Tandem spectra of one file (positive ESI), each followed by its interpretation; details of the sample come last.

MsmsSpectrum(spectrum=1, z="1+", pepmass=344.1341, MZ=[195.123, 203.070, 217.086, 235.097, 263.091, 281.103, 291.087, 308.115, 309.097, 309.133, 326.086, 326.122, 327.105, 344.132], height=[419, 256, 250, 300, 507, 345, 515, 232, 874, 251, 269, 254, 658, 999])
Precursor loses H2O + NH3 to 309.097, 2 H2O to 308.115. Retention 2.2 min.

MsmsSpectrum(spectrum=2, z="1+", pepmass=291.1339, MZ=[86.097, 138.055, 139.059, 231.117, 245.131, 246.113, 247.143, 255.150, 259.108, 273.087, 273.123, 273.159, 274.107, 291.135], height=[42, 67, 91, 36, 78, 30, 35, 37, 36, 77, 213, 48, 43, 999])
Ion formula C15H19N2O4+; adduct and structure open. Retention 2.6 min.

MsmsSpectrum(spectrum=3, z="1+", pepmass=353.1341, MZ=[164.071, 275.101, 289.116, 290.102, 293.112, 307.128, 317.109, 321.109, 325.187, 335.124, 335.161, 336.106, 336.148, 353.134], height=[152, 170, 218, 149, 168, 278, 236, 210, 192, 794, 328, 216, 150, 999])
Tentative composition C16H21N2O7+. Retention 2.8 min.

MsmsSpectrum(spectrum=4, pepmass=306.1701, MZ=[95.050, 96.081, 119.086, 225.075, 228.139, 243.085, 253.107, 256.134, 271.082, 274.145, 288.127, 288.161, 289.120, 306.170], height=[15, 99, 15, 20, 19, 16, 15, 18, 19, 87, 18, 24, 20, 999], label=["C6H7O+", "C6H10N+", "C9H11+", "", "C15H18NO+ loss of C2H6O3", "", "", "C16H18NO2+ loss of CH6O2", "", "C16H20NO3+ loss of CH4O", "", "C17H22NO3+ loss of H2O", "", "precursor"])
Likely formula C17H23NO4 ([M+H]+, ion C17H24NO4+). Retention 2.4 min.
Candidates for C17H23NO4 [M+H]+, with the chance of each: COC1CC=C2CCN3CCCC4(O)COC(=O)C=C4C23C1, p=0.18 | none of these, p=0.82

MsmsSpectrum(spectrum=5, z="1+", pepmass=341.1344, MZ=[189.091, 217.086, 231.101, 263.100, 277.112, 278.103, 295.129, 305.109, 306.099, 309.109, 323.123, 323.161, 324.109, 341.133], height=[260, 292, 316, 245, 406, 343, 382, 393, 388, 278, 891, 323, 674, 999], label=["", "", "", "", "", "C14H16NO5+ loss of CH5NO2", "C14H19N2O5+ loss of CH2O2", "", "C15H16NO6+ loss of H2O + NH3", "C14H17N2O6+ loss of CH4O", "", "", "C15H18NO7+ loss of NH3", "precursor"])
Ion formula C15H21N2O7+; adduct and structure open. This ion alone may not settle the call. Retention 2.7 min.

MsmsSpectrum(spectrum=6, z="1+", pepmass=444.1498, MZ=[99.045, 111.044, 127.039, 155.034, 169.050, 249.096, 317.102, 345.097, 363.108, 381.117, 391.097, 391.148, 409.109, 427.118], height=[362, 418, 316, 368, 366, 351, 406, 483, 703, 440, 578, 387, 999, 422], label=["C5H7O2+", "C6H7O2+", "C6H7O3+", "C7H7O4+", "C8H9O4+", "", "C17H17O6+", "C18H17O7+ loss of CH9NO4", "C18H19O8+ loss of CH7NO3", "", "", "C16H25NO10+•", "", ""])
Ion formula C19H26NO11+; adduct and structure open. Retention 2.8 min.

MsmsSpectrum(spectrum=7, z="1+", pepmass=369.1297, MZ=[111.044, 189.091, 231.102, 287.093, 305.108, 306.099, 323.123, 333.104, 334.134, 351.116, 351.158, 352.101, 352.143, 369.126], height=[263, 314, 245, 296, 491, 261, 375, 442, 247, 999, 455, 603, 262, 966], label=["C6H7O2+", "C12H13O2+", "C14H15O3+", "", "", "C15H16NO6+ loss of CH5NO2", "", "", "", "", "", "", "", "precursor"])
Ion formula C16H21N2O8+; adduct and structure open. A better scan would help confirm this. Retention 2.3 min.

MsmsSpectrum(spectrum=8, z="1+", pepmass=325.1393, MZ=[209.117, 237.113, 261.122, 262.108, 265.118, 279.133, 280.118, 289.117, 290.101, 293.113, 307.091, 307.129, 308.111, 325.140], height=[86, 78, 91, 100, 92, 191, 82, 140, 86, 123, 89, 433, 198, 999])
Ion formula C15H21N2O6+; adduct and structure open. Retention 2.5 min.

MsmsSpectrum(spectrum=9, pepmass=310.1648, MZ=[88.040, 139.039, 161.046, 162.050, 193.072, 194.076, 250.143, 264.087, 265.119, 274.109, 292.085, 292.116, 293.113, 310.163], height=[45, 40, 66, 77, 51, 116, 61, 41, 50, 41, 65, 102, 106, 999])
Precursor loses C2H4O2 to 250.143. By mass alone: 139.039 C7H7O3+, 88.040 C3H6NO2+. Retention 2.0 min.

MsmsSpectrum(spectrum=10, z="1+", pepmass=234.1337, MZ=[83.050, 84.045, 86.061, 100.076, 110.060, 111.044, 114.055, 125.060, 128.071, 142.086, 143.070, 152.071, 170.081, 202.108], height=[999, 140, 202, 150, 668, 711, 190, 218, 686, 260, 234, 475, 316, 551], label=["C5H7O+", "C4H6NO+", "C4H8NO+", "C5H10NO+", "C6H8NO+", "C6H7O2+", "C5H8NO2+", "C7H9O2+", "C6H10NO2+", "C7H12NO2+ loss of C3H8O3", "C7H11O3+ loss of C3H9NO2", "C8H10NO2+ loss of C2H10O3", "C8H12NO3+ loss of C2H8O2", "C9H16NO4+ loss of CH4O"])
[M+H]+ of C10H19NO5; a weak lead is N-(4-hydroxy-2,5-dimethoxy-6-methyloxan-3-yl)acetamide, COC1OC(C)C(OC)C(O)C1NC(C)=O or something close to it. Retention 2.4 min.

MsmsSpectrum(spectrum=11, z="1+", pepmass=402.1394, MZ=[247.096, 257.081, 275.092, 303.087, 303.123, 321.097, 331.082, 331.115, 339.108, 349.092, 349.129, 367.102, 367.140, 385.111], height=[239, 217, 360, 357, 297, 637, 216, 251, 567, 611, 390, 999, 372, 434], label=["", "C15H13O4+", "C15H15O5+", "C16H15O6+ loss of CH9NO4", "", "C16H17O7+ loss of CH7NO3", "C17H15O7+ loss of H9NO3", "", "C16H19O8+ loss of CH5NO2", "", "", "", "", ""])
Likely formula C17H20O10 ([M+NH4]+, ion C17H24NO10+). Retention 2.5 min.

MsmsSpectrum(spectrum=12, z="1+", pepmass=416.1550, MZ=[229.086, 271.097, 289.108, 299.091, 317.102, 317.139, 321.097, 335.113, 345.097, 353.124, 363.108, 363.145, 381.118, 399.129], height=[211, 219, 339, 228, 424, 340, 250, 722, 304, 369, 750, 231, 999, 420], label=["", "C16H15O4+", "C16H17O5+", "C17H15O5+", "C17H17O6+ loss of CH9NO4", "", "C16H17O7+ loss of C2H9NO3", "C17H19O7+ loss of CH7NO3", "C18H17O7+ loss of H9NO3", "C17H21O8+ loss of CH5NO2", "C18H19O8+ loss of 2 H2O + NH3", "", "", "C18H23O10+ loss of NH3"])
Likely formula C18H22O10 ([M+NH4]+, ion C18H26NO10+). Retention 2.8 min.

MsmsSpectrum(spectrum=13, z="1+", pepmass=264.1231, MZ=[83.050, 84.045, 110.060, 111.044, 126.055, 128.071, 140.071, 160.112, 196.097, 214.107, 218.118, 232.118, 246.112, 264.124], height=[36, 44, 49, 55, 64, 138, 35, 34, 87, 113, 104, 76, 262, 999], label=["C5H7O+", "C4H6NO+", "C6H8NO+", "C6H7O2+", "C6H8NO2+", "C6H10NO2+", "C7H10NO2+", "C11H14N+", "C10H14NO3+ loss of C4H4O", "C10H16NO4+ loss of C4H2", "C13H16NO2+ loss of CH2O2", "", "", "precursor"])
Ion formula C14H18NO4+; adduct and structure open. Retention 2.1 min.

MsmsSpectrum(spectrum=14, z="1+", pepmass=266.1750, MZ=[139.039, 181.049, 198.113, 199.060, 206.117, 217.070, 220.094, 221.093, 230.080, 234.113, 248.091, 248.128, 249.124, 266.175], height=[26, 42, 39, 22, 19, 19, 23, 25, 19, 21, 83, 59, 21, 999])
Ion formula C15H24NO3+; adduct and structure open. A better scan would help confirm this. Retention 2.5 min.

MsmsSpectrum(spectrum=15, z="1+", pepmass=416.1552, MZ=[99.045, 127.039, 141.055, 155.034, 169.049, 317.103, 335.076, 335.113, 345.097, 353.124, 363.108, 381.081, 381.121, 399.132], height=[397, 391, 429, 993, 382, 665, 401, 728, 476, 504, 803, 460, 999, 472], label=["C5H7O2+", "C6H7O3+", "C7H9O3+", "C7H7O4+", "C8H9O4+", "C17H17O6+ loss of CH9NO4", "", "C17H19O7+ loss of CH7NO3", "C18H17O7+ loss of H9NO3", "C17H21O8+ loss of CH5NO2", "C18H19O8+ loss of 2 H2O + NH3", "", "", ""])
Likely formula C18H22O10 ([M+NH4]+, ion C18H26NO10+). Retention 2.3 min.

MsmsSpectrum(spectrum=16, z="1+", pepmass=366.2122, MZ=[83.050, 100.076, 110.061, 111.044, 112.076, 126.055, 128.071, 170.081, 174.113, 179.034, 188.092, 334.187, 348.114, 366.213], height=[204, 386, 133, 261, 159, 137, 295, 521, 999, 205, 271, 275, 147, 700], label=["C5H7O+", "C5H10NO+", "C6H8NO+", "C6H7O2+", "C6H10NO+", "C6H8NO2+", "C6H10NO2+", "C8H12NO3+", "C8H16NO3+", "C9H7O4+", "C8H14NO4+", "C15H28NO7+ loss of CH4O", "", "precursor"])
Likely formula C16H31NO8 ([M+H]+, ion C16H32NO8+). Retention 2.3 min.

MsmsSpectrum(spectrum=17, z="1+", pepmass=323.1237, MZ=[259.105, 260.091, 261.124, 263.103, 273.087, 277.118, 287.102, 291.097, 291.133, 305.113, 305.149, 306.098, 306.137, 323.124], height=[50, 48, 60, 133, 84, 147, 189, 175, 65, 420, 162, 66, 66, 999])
Ion formula C15H19N2O6+; adduct and structure open. Retention 2.7 min.

MsmsSpectrum(spectrum=18, z="1+", pepmass=414.1393, MZ=[99.044, 101.060, 111.045, 127.039, 169.050, 287.092, 333.098, 351.108, 361.089, 361.133, 379.100, 379.150, 397.110, 414.144], height=[510, 740, 290, 287, 844, 280, 618, 591, 506, 522, 999, 510, 761, 314], label=["C5H7O2+", "C5H9O2+", "C6H7O2+", "C6H7O3+", "C8H9O4+", "C16H15O5+", "C17H17O7+ loss of CH7NO3", "C17H19O8+ loss of CH5NO2", "", "", "", "", "", "precursor"])
Ion formula C18H24NO10+; adduct and structure open. Retention 2.2 min.

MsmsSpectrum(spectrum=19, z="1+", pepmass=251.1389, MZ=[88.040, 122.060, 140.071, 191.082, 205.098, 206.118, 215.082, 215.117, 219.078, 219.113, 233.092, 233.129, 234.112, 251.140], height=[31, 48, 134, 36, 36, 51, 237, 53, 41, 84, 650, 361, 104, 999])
Likely formula C13H18N2O3 ([M+H]+, ion C13H19N2O3+). Retention 2.8 min.

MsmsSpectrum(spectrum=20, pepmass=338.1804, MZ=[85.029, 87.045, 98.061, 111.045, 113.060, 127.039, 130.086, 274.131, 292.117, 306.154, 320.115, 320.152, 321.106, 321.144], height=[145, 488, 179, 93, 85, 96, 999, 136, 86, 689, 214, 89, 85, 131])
Precursor loses CH4O to 306.154. By mass alone: 130.086 C6H12NO2+, 127.039 C6H7O3+, 113.060 C6H9O2+, 111.045 C6H7O2+, 98.061 C5H8NO+, 87.045 C4H7O2+, 85.029 C4H5O2+. Retention 2.8 min.

MsmsSpectrum(spectrum=21, pepmass=293.1494, MZ=[87.045, 111.044, 113.060, 139.039, 165.055, 169.049, 247.112, 249.124, 257.093, 261.123, 275.103, 275.139, 276.086, 293.151], height=[40, 38, 33, 44, 36, 36, 48, 39, 44, 42, 181, 108, 33, 999], label=["C4H7O2+", "C6H7O2+", "C6H9O2+", "C7H7O3+", "C9H9O3+", "C8H9O4+", "", "C13H17N2O3+ loss of C2H4O", "", "", "", "", "", "precursor"])
Likely formula C15H20N2O4 ([M+H]+, ion C15H21N2O4+). A better scan would help confirm this. Retention 2.1 min.

MsmsSpectrum(spectrum=22, pepmass=282.1182, MZ=[95.013, 127.039, 137.023, 169.050, 197.045, 208.133, 233.066, 264.086, 264.123], height=[29, 483, 64, 242, 999, 22, 37, 31, 44], label=["", "C6H7O3+", "C7H5O3+", "C8H9O4+", "C9H9O5+ loss of CH11NO3", "", "", "", ""])
Likely formula C10H16O8 ([M+NH4]+, ion C10H20NO8+). Retention 2.6 min.

MsmsSpectrum(spectrum=23, z="1+", pepmass=311.1237, MZ=[220.098, 247.107, 248.092, 263.139, 265.119, 266.101, 275.101, 275.137, 276.085, 293.114, 293.150, 294.098, 294.138, 311.124], height=[124, 140, 166, 148, 284, 134, 139, 123, 147, 669, 498, 248, 118, 999], label=["C12H14NO3+ loss of C2H5NO3", "", "C13H14NO4+ loss of CH5NO2", "", "C13H17N2O4+ loss of CH2O2", "", "", "", "", "C14H17N2O5+ loss of H2O", "", "C14H16NO6+ loss of NH3", "", "precursor"])
Likely formula C14H18N2O6 ([M+H]+, ion C14H19N2O6+). Retention 2.1 min.

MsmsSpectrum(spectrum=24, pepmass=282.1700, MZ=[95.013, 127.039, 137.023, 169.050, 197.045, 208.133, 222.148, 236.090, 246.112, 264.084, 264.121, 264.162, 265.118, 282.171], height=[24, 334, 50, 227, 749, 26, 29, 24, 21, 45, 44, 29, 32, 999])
Ion formula C15H24NO4+; adduct and structure open. Retention 2.5 min.

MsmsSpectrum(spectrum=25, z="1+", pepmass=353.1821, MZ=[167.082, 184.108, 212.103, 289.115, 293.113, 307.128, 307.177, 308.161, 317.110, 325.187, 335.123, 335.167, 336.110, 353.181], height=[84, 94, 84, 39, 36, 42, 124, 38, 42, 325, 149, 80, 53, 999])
Precursor loses CO to 325.187, CH3NO to 308.161, CH2O2 to 307.177. By mass alone: 167.082 C8H11N2O2+. Retention 2.6 min.

MsmsSpectrum(spectrum=26, z="1+", pepmass=396.1868, MZ=[83.050, 84.045, 98.061, 126.055, 138.055, 140.071, 144.066, 168.066, 182.081, 186.076, 200.092, 204.087, 218.102, 378.118], height=[180, 255, 221, 751, 999, 238, 344, 288, 387, 392, 409, 376, 232, 215], label=["C5H7O+", "C4H6NO+", "C5H8NO+", "C6H8NO2+", "C7H8NO2+", "C7H10NO2+", "C6H10NO3+", "C8H10NO3+", "C9H12NO3+", "C8H12NO4+", "C9H14NO4+", "C8H14NO5+", "C9H16NO5+", ""])
[M+H]+ of C16H29NO10; a weak lead is COC1OC(C)C(OC2OC(CO)C(O)C(OC)C2NC(C)=O)C(O)C1O or something close to it. Retention 2.3 min.

MsmsSpectrum(spectrum=27, z="1+", pepmass=338.1805, MZ=[84.045, 87.045, 98.061, 104.071, 111.045, 130.086, 144.102, 146.081, 160.097, 288.145, 306.155, 320.118, 321.108, 321.144], height=[276, 263, 266, 139, 140, 683, 166, 338, 226, 225, 999, 243, 218, 136], label=["C4H6NO+", "C4H7O2+", "C5H8NO+", "C4H10NO2+", "C6H7O2+", "C6H12NO2+", "C7H14NO2+", "C6H12NO3+", "C7H14NO3+", "C13H22NO6+ loss of CH6O2", "", "", "", ""])
Likely formula C14H27NO8 ([M+H]+, ion C14H28NO8+). Retention 2.0 min.

MsmsSpectrum(spectrum=28, pepmass=307.1288, MZ=[231.114, 244.098, 245.129, 247.108, 261.123, 262.108, 263.138, 275.103, 275.139, 289.081, 289.119, 289.154, 290.103, 307.130], height=[42, 42, 81, 73, 94, 39, 74, 95, 57, 46, 249, 87, 55, 999], label=["C13H15N2O2+ loss of C2H4O3", "C14H14NO3+ loss of CH5NO2", "C14H17N2O2+ loss of CH2O3", "C13H15N2O3+ loss of C2H4O2", "", "C14H16NO4+ loss of CH3NO", "", "C14H15N2O4+ loss of CH4O", "", "", "C15H17N2O4+ loss of H2O", "", "C15H16NO5+ loss of NH3", "precursor"])
Tentative composition C15H19N2O5+. Retention 2.8 min.

MsmsSpectrum(spectrum=29, pepmass=384.1289, MZ=[99.044, 303.087, 303.123, 320.115, 321.098, 331.080, 331.118, 348.111, 349.093, 349.131, 366.115, 366.163, 367.105, 367.146], height=[382, 452, 598, 594, 435, 364, 721, 426, 897, 999, 692, 386, 709, 993], label=["C5H7O2+", "C16H15O6+ loss of CH7NO3", "", "C16H18NO6+ loss of CH2O2 + H2O", "C16H17O7+ loss of CH5NO2", "", "", "", "C17H17O8+ loss of H2O + NH3", "", "", "", "", ""])
Tentative composition C17H22NO9+. Retention 2.8 min.

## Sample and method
Source given for the study: environmental samples
Mass spectrometer: Q Exactive
Preparation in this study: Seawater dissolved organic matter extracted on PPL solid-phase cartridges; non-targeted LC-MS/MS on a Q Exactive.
Extract: PPL solid-phase extraction
Setting: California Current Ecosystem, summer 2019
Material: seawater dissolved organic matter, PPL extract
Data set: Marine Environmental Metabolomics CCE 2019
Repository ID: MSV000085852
